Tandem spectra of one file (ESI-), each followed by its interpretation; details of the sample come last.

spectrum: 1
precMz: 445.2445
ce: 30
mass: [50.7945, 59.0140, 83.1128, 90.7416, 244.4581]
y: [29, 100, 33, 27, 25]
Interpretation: Ion formula probably C22H37O9-. A better scan would help confirm this. Much of the strong signal is not assigned to this ion. Retention 18.3 min.

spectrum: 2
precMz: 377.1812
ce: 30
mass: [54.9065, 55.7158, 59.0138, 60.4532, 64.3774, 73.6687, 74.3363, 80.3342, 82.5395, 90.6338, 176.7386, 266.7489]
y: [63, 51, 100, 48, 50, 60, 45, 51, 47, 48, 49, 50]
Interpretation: Ion formula probably C17H29O9-. Much of the strong signal is not assigned to this ion. Retention 18.3 min.

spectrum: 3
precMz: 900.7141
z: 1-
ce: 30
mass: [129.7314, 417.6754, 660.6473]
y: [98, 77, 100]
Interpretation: Ion formula probably C51H98NO11-. A better scan would help confirm this. Much of the strong signal is not assigned to this ion. Retention 18.3 min.

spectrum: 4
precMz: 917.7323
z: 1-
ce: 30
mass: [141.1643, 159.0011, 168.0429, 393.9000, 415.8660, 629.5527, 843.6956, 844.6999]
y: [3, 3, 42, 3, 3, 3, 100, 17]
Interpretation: A weak lead: SM 44:1;O3, C49H99N2O7P, [M+CH3COO]-. Retention 18.3 min.

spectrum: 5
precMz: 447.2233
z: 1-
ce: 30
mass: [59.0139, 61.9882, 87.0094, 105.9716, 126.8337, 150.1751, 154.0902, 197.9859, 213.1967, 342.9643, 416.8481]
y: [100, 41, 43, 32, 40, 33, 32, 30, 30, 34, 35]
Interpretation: Fragments: 87.0094 C3H3O3-, 59.0139 C2H3O2-. Ion formula probably C21H35O10-. Much of the strong signal is not assigned to this ion. Retention 18.3 min.

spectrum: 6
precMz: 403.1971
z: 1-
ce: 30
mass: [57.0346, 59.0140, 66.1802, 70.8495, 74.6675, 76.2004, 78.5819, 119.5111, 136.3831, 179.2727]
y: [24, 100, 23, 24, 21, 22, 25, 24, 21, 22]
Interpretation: Composition C19H31O9-; not identified further. Much of the strong signal is not assigned to this ion. Retention 18.3 min.

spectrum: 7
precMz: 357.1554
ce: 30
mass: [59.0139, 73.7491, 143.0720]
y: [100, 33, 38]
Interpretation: Composition C17H25O8-; not identified further. A better scan would help confirm this. The spectrum may be mixed. Retention 18.3 min.

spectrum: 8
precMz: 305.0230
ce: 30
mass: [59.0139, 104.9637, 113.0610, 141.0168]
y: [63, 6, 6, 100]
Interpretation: Likely salt cluster ion: C8H12O8Na3-. Retention 18.3 min.

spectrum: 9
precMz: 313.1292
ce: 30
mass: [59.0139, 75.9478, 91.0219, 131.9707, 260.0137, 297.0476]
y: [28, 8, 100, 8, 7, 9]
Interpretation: Ion formula probably C15H21O7-. This ion alone may not settle the call. Much of the strong signal is not assigned to this ion. The spectrum may be mixed. Retention 18.3 min.

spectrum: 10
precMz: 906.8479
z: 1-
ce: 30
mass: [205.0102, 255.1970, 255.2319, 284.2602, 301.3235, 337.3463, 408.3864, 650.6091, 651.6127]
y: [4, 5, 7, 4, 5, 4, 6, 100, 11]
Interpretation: Ion formula probably C57H112NO6-. Retention 18.3 min.

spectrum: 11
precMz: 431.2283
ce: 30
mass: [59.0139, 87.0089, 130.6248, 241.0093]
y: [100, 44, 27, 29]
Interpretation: Composition C21H35O9-; not identified further. A better scan would help confirm this. Retention 18.3 min.

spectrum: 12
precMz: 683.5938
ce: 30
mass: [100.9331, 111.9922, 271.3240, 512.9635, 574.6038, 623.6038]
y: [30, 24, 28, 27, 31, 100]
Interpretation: Likely inorganic or metal-containing ion. Retention 18.3 min.

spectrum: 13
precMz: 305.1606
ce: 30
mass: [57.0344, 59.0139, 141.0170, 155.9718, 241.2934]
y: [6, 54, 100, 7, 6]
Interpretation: Ion formula probably C14H25O7-. A better scan would help confirm this. Much of the strong signal is not assigned to this ion. The spectrum may be mixed. Retention 18.3 min.

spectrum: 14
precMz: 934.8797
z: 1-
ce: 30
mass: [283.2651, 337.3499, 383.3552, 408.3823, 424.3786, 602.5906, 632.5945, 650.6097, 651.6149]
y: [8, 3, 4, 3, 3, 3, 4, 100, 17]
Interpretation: Ion formula probably C59H116NO6-. Retention 18.3 min.

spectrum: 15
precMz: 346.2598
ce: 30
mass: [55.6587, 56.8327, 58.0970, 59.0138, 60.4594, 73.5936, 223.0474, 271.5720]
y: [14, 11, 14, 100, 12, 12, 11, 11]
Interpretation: Composition C18H36NO5-; not identified further. A better scan would help confirm this. Retention 18.3 min.

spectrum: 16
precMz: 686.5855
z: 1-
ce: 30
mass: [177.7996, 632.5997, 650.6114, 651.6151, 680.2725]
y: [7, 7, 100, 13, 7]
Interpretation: Likely inorganic or metal-containing ion. Retention 18.3 min.

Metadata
Species: Caenorhabditis elegans
Mass spectrometer: Thermo Orbitrap ID-X Tribrid
Study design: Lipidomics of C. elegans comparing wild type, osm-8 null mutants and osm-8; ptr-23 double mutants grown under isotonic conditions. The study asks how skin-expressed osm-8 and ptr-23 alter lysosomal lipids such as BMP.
This injection: time: day 1 adult; material: whole worms (day 1 adults); method: negative mode lipidomics, C18; genotype: osm-8(dr170) mutant; medium: NGM plates with OP50, 51 mM NaCl
Title: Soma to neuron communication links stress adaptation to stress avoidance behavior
